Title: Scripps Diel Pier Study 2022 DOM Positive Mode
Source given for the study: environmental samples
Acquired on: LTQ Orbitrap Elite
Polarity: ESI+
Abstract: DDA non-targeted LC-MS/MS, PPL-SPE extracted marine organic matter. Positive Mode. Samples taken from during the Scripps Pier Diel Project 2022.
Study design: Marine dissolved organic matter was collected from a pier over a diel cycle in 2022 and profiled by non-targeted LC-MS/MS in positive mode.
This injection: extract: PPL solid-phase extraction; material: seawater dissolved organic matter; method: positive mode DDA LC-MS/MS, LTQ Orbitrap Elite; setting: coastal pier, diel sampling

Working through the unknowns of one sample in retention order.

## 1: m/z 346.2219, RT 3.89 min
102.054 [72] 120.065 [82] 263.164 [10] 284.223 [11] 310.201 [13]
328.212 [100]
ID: C17H32NO6+; most likely C17H31NO6 as [M+H]+. No structure assigned. Confidence 0.96.
Peaks:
  102.054 C4H8NO2+
  120.065 C4H10NO3+
  263.164 C16H23O3+
Ranked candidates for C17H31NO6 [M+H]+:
  30% CC(O)C(NC(=O)CCCCCCCCCCCC(=O)O)C(=O)O
  6% COC(=O)CCCCCCCCCCC(=O)NC(C(=O)O)C(C)O
  4% 3-hydroxylauroyl glutamic acid, CCCCCCCCCC(O)CC(=O)NC(CCC(=O)O)C(=O)O (in silico)
  60% none of these

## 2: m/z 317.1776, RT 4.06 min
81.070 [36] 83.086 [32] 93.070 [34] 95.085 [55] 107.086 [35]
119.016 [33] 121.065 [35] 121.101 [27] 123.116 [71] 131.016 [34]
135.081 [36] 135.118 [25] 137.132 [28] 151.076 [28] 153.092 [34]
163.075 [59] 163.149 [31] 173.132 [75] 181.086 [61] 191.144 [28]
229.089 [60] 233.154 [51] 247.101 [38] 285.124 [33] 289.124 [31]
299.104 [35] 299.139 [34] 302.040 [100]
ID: Small ions: 137.132 C10H17+, 123.116 C9H15+, 107.086 C8H11+, 95.085 C7H11+, 93.070 C7H9+, 83.086 C6H11+, 81.070 C6H9+.

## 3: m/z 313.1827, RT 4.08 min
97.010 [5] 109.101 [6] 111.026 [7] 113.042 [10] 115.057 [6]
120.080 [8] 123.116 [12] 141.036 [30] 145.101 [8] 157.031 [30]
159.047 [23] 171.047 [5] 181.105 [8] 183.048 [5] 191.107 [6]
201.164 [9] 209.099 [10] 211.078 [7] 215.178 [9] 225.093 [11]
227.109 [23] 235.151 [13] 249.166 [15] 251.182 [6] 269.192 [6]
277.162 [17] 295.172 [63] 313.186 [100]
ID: Precursor loses H2O to 295.172, CO2 to 269.192, CH2O2 + H2O to 249.166. Candidate ion formulas, none certain: C17H29O3S+, score 0.86. Under C17H29O3S+: assigned ions: 295.172 C17H27O2S+, 277.162 C17H25OS+, 269.192 C16H29OS+, 251.182 C16H27S+, 249.166 C16H25S+, 235.151 C15H23S+, 227.109 C12H19O2S+, 225.093 C12H17O2S+, 215.178 C16H23+, 211.078 C11H15O2S+, 209.099 C12H17OS+, 201.164 C15H21+, 191.107 C12H15O2+, 183.048 C9H11O2S+, 181.105 C11H17S+, 171.047 C8H11O2S+, 159.047 C7H11O2S+, 157.031 C7H9O2S+, 145.101 C11H13+, 141.036 C7H9OS+, 123.116 C9H15+, 115.057 C6H11S+, 113.042 C6H9S+, 111.026 C6H7S+, 109.101 C8H13+, 97.010 C5H5S+.

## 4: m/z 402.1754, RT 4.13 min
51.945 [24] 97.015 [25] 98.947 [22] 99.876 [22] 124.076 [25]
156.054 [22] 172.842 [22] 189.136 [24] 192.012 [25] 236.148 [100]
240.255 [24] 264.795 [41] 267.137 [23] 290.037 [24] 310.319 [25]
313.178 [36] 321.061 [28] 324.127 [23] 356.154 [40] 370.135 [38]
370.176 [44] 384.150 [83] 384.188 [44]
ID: Precursor loses C6H6 to 324.127. Small ions: 124.076 C7H10NO+.

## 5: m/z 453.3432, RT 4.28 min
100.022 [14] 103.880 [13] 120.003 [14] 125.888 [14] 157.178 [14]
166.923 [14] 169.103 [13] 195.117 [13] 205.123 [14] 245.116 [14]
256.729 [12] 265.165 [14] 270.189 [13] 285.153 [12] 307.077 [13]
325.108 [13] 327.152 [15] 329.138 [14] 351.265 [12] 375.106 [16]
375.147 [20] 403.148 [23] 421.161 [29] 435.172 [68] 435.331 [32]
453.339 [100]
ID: Composition C24H45N4O4+; not identified further. This scan alone may not settle the call.

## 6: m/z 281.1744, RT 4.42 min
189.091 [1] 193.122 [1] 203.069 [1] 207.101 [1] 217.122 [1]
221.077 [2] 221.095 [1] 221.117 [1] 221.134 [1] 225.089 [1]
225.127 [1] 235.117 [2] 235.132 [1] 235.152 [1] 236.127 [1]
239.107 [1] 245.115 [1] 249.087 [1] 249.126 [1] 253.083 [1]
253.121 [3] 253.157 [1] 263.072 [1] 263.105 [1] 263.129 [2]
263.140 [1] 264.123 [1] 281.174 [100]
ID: Precursor loses C2H6O to 235.132.

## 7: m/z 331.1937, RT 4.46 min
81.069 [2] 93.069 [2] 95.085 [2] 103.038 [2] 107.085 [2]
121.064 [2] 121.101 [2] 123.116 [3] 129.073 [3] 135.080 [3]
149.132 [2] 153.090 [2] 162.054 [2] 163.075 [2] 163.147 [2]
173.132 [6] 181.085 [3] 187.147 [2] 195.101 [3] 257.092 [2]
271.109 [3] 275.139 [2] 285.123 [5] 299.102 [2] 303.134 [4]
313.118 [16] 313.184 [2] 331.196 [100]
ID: Small ions: 173.132 C13H17+, 163.147 C12H19+, 149.132 C11H17+, 123.116 C9H15+, 121.101 C9H13+, 121.064 C8H9O+, 107.085 C8H11+, 95.085 C7H11+, 93.069 C7H9+, 81.069 C6H9+.

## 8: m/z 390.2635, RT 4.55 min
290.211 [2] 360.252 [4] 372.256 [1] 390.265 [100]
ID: Ion formula probably C23H36NO4+. Confidence 0.81.
Peaks:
  290.211 C18H28NO2+
  360.252 C22H34NO3+
  390.265 C23H36NO4+ (precursor)

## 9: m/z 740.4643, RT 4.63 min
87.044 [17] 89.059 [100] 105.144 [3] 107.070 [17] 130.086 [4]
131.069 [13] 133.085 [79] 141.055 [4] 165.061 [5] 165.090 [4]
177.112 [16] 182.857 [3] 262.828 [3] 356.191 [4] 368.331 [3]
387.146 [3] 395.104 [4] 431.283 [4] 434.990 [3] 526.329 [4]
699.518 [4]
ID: [M+NH4]+ of C32H66O17, probably HO-PEG16-OH, OCCOCCOCCOCCOCCOCCOCCOCCOCCOCCOCCOCCOCCOCCOCCOCCO. Likely class: Organooxygen compounds. Confidence 0.82.
Peaks:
  87.044 C4H7O2+
  89.059 C4H9O2+ (piece *CCOCCO)
  107.070 C4H11O3+ (piece *OCCOCCO)
  131.069 C6H11O3+
  133.085 C6H13O3+ (piece *CCOCCOCCO)
  141.055 C7H9O3+
  177.112 C8H17O4+ (piece *CCOCCOCCOCCO)
Ranked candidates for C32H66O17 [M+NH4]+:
  82% HO-PEG16-OH, OCCOCCOCCOCCOCCOCCOCCOCCOCCOCCOCCOCCOCCOCCOCCOCCO
  18% none of these

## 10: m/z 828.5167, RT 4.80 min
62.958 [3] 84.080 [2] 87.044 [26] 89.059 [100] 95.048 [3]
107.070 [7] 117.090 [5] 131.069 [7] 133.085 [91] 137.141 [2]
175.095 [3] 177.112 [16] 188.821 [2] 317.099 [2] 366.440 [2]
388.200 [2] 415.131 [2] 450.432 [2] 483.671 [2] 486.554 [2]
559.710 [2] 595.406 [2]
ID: [M+NH4]+ of C36H74O19; best candidate, uncertain: OCCOCCOCCOCCOCCOCCOCCOCCOCCOCCOCCOCCOCCOCCOCCOCCOCCOCCO. Likely class: Organooxygen compounds. Confidence 0.69.
Peaks:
  87.044 C4H7O2+
  89.059 C4H9O2+
  107.070 C4H11O3+
  117.090 C6H13O2+
  131.069 C6H11O3+
  133.085 C6H13O3+
  177.112 C8H17O4+
Ranked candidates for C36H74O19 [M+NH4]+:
  69% OCCOCCOCCOCCOCCOCCOCCOCCOCCOCCOCCOCCOCCOCCOCCOCCOCCOCCO
  31% none of these

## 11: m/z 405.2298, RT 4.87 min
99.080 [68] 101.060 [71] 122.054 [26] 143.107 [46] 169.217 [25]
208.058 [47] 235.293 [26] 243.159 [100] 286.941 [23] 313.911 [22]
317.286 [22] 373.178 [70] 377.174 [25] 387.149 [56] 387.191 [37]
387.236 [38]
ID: Small ions: 101.060 C5H9O2+, 99.080 C6H11O+.

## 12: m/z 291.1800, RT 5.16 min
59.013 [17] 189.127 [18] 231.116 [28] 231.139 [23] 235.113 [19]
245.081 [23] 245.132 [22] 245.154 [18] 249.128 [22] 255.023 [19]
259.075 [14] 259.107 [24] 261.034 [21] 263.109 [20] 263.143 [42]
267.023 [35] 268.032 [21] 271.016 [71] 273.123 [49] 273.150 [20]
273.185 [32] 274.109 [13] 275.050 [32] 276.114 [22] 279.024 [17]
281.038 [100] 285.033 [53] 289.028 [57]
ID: Small ions: 59.013 C2H3O2+.

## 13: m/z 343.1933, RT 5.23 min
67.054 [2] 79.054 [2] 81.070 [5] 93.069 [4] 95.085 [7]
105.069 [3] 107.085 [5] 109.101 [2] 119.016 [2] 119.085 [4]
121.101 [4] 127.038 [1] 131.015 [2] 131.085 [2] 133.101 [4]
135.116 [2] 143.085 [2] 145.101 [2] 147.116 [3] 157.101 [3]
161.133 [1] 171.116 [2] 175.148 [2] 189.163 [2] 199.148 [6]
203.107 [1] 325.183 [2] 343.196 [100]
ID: Precursor loses H2O to 325.183. Candidate ion formulas, none certain: C18H31O4S+, score 0.79; C21H28ClN2+, score 0.18. Under C18H31O4S+: main product ions: 325.183 C18H29O3S+, 199.148 C15H19+, 189.163 C14H21+, 175.148 C13H19+, 171.116 C13H15+, 161.133 C12H17+, 157.101 C12H13+, 147.116 C11H15+, 145.101 C11H13+, 143.085 C11H11+, 135.116 C10H15+, 133.101 C10H13+, 131.085 C10H11+, 131.015 C5H7O2S+, 127.038 C6H7O3+, 121.101 C9H13+, 119.085 C9H11+, 119.016 C4H7O2S+, 109.101 C8H13+, 107.085 C8H11+, 105.069 C8H9+, 95.085 C7H11+, 93.069 C7H9+, 81.070 C6H9+, 79.054 C6H7+, 67.054 C5H7+.

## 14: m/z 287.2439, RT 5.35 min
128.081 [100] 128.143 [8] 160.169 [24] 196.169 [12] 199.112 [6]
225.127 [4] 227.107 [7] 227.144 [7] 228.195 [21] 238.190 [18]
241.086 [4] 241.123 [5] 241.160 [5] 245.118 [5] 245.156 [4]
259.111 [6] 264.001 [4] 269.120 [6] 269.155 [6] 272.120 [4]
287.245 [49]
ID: C14H31N4O2+; most likely C14H30N4O2 as [M+H]+. No structure assigned. This scan alone may not settle the call. Confidence 0.72.
Peaks:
  128.081 C5H10N3O+
  128.143 C8H18N+
  160.169 C9H22NO+
  196.169 C12H22NO+
  228.195 C13H26NO2+
  238.190 C13H24N3O+
  287.245 C14H31N4O2+ (precursor)

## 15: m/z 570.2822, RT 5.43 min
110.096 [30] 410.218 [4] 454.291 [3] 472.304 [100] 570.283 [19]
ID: Precursor loses H3PO4 to 472.304. Small ions: 110.096 C7H12N+.

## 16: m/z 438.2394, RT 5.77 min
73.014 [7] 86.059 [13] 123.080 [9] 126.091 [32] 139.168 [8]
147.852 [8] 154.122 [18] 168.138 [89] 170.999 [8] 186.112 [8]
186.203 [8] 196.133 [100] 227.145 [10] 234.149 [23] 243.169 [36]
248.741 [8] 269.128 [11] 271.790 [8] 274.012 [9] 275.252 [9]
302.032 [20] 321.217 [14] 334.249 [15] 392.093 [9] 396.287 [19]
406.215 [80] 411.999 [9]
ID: Small ions: 168.138 C10H18NO+, 154.122 C9H16NO+, 126.091 C7H12NO+, 123.080 C8H11O+, 86.059 C4H8NO+.

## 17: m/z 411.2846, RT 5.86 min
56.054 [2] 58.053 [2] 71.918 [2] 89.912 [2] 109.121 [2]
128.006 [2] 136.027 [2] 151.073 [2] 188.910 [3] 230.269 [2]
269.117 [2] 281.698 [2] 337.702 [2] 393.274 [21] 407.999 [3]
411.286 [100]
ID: Composition C22H39N2O5+; not identified further. This scan alone may not settle the call. Confidence 0.96.
Peaks:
  393.274 C22H37N2O4+
  411.286 C22H39N2O5+ (precursor)

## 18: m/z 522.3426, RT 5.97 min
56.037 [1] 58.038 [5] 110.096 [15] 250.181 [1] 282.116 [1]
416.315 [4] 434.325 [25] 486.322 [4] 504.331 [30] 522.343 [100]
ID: Ion formula probably C29H48NO7+. Confidence 0.70.
Peaks:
  110.096 C7H12N+
  416.315 C26H42NO3+
  434.325 C26H44NO4+
  504.331 C29H46NO6+
  522.343 C29H48NO7+ (precursor)

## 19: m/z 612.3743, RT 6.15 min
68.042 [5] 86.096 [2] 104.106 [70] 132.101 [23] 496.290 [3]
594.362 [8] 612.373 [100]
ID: Precursor loses H2O to 594.362. Candidate ion formulas, none certain: C32H54NO10+, score 0.85. Under C32H54NO10+: fragment formulas: 594.362 C32H52NO9+, 496.290 C26H42NO8+, 132.101 C6H14NO2+, 104.106 C5H14NO+.
